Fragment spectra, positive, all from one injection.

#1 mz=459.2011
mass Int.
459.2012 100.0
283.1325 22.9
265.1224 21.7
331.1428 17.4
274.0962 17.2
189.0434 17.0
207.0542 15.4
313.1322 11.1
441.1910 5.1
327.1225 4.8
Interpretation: Neutral losses: H2O to 441.1910. Formula: undetermined. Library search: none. CE 25.

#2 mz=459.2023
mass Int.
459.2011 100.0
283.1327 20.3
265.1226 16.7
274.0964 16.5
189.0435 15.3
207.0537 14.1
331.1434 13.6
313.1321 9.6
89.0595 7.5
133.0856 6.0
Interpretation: By mass alone: 89.0595 C4H9O2+. Often a marker: 89.0595 (polyethylene glycol unit); isomers are possible. Formula: undetermined. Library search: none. CE 25.

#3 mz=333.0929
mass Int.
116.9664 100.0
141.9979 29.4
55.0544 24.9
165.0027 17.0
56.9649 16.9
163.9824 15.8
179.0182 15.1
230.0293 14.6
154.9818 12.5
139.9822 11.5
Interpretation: By mass alone: 55.0544 C4H7+. Formula: undetermined. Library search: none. CE 60.

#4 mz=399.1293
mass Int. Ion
95.0493 100.0 C6H7O+
95.0126 4.1 C5H3O2+
55.0542 3.5
85.0285 3.3
91.0542 3.0
Interpretation: Ion formula C18H23O10+; adduct and structure open. A better scan would help confirm this. Estimated probability 0.95. CE 60.

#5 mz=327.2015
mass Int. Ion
89.0598 100.0 C4H9O2+
95.0857 16.3 C7H11+
252.9099 16.1
98.9841 14.5
67.0541 10.5 C5H7+
81.0699 7.9 C6H9+
84.9596 7.8
55.0541 7.4 C4H7+
96.0887 7.2
157.9899 7.0
Interpretation: [M+H]+ of C14H30O8; best candidate, uncertain: heptaethylene glycol, OCCOCCOCCOCCOCCOCCOCCO. Estimated probability 0.62. CE 50.
Candidates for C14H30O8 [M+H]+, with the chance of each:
heptaethylene glycol, OCCOCCOCCOCCOCCOCCOCCO, p=0.62
2-(1,1,12-trihydroperoxydodecoxy)ethanol, OCCOC(CCCCCCCCCCCOO)(OO)OO, p=0.15
not listed, p=0.23

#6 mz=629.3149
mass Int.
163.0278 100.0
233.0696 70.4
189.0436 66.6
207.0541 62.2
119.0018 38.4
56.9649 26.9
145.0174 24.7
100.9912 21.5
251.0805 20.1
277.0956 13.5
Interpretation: Ion formula probably C26H54KO14+. This ion alone may not settle the call. Much of the strong signal is not assigned to this ion. CE 60.

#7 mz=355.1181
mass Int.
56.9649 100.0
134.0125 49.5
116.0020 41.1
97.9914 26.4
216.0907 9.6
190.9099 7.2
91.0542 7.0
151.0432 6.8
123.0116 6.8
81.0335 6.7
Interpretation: Ion formula probably C20H19O6+. This ion alone may not settle the call. Much of the strong signal is not assigned to this ion. CE 80.

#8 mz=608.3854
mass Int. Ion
89.0599 100.0 C4H9O2+
87.0440 18.1 C4H7O2+
56.9648 9.4
59.0491 6.4 C3H7O+
73.0284 6.3 C3H5O2+
160.1718 5.1
555.8282 4.8
571.4397 4.7
579.6720 4.7
116.0016 4.6
Interpretation: Likely HO-PEG13-OH, OCCOCCOCCOCCOCCOCCOCCOCCOCCOCCOCCOCCOCCO (C26H54O14, [M+NH4]+). Estimated probability 0.83. CE 80.
Candidates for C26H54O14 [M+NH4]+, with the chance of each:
HO-PEG13-OH, OCCOCCOCCOCCOCCOCCOCCOCCOCCOCCOCCOCCOCCO, p=0.83
not listed, p=0.17

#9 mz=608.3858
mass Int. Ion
89.0599 100.0 C4H9O2+
87.0442 25.8 C4H7O2+
73.0284 7.8 C3H5O2+
59.0491 6.0 C3H7O+
56.9648 6.0
562.9063 3.9
104.9691 3.7
100.0755 3.7
150.8104 3.5
544.1945 3.4
Interpretation: Likely HO-PEG13-OH, OCCOCCOCCOCCOCCOCCOCCOCCOCCOCCOCCOCCOCCO (C26H54O14, [M+NH4]+). Estimated probability 0.83. CE 80.
Candidates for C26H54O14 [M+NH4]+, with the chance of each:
HO-PEG13-OH, OCCOCCOCCOCCOCCOCCOCCOCCOCCOCCOCCOCCOCCO, p=0.83
not listed, p=0.17

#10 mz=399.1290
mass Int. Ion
95.0493 100.0 C6H7O+
178.2247 9.1
81.0334 5.2 C5H5O+
177.1389 4.6
55.0542 4.1 C4H7+
93.0701 3.5
189.0911 3.3
Interpretation: Ion formula C18H23O10+; adduct and structure open. A better scan would help confirm this. Estimated probability 0.95. CE 50.

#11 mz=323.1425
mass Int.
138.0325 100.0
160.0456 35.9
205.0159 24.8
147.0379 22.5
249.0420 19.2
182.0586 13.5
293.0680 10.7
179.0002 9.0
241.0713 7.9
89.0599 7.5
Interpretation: Reads as iron adduct ion (FeC15H27N2O2+). A better scan would help confirm this. Estimated probability 0.71. CE 40.

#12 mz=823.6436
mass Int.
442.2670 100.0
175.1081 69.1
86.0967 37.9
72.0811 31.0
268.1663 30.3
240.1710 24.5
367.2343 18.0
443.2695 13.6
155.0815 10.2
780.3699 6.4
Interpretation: By mass alone: 155.0815 C7H11N2O2+, 86.0967 C5H12N+, 72.0811 C4H10N+. Often a marker: 86.0967 (leucine or isoleucine immonium); isomers are possible. Formula: undetermined. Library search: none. CE 15.

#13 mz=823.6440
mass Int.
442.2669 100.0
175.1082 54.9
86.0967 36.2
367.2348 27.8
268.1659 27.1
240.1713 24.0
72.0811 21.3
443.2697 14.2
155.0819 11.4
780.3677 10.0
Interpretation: By mass alone: 155.0819 C7H11N2O2+, 86.0967 C5H12N+, 72.0811 C4H10N+. Often a marker: 86.0967 (leucine or isoleucine immonium); isomers are possible. Formula: undetermined. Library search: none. CE 15.

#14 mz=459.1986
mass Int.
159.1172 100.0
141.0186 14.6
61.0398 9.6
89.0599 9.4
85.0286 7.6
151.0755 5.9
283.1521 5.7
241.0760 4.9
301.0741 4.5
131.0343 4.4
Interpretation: By mass alone: 159.1172 C12H15+, 151.0755 C9H11O2+, 141.0186 C6H5O4+, 89.0599 C4H9O2+, 85.0286 C4H5O2+. Formula: undetermined. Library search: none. CE 40.

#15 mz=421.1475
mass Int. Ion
245.1153 100.0 C13H18NaO3+
119.0107 27.5 C5H4NaO2+
403.1376 9.6 C19H24NaO8+ loss of H2O
149.0235 5.2 C8H5O3+
71.0857 4.8 C5H11+
272.1283 4.5
375.1433 4.2
228.0455 3.6
421.1479 3.4 precursor
367.3716 3.1
Interpretation: Ion formula probably C19H26NaO9+. A better scan would help confirm this. Estimated probability 0.89. CE 40.

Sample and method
Species named by the depositors: Homo sapiens
Study: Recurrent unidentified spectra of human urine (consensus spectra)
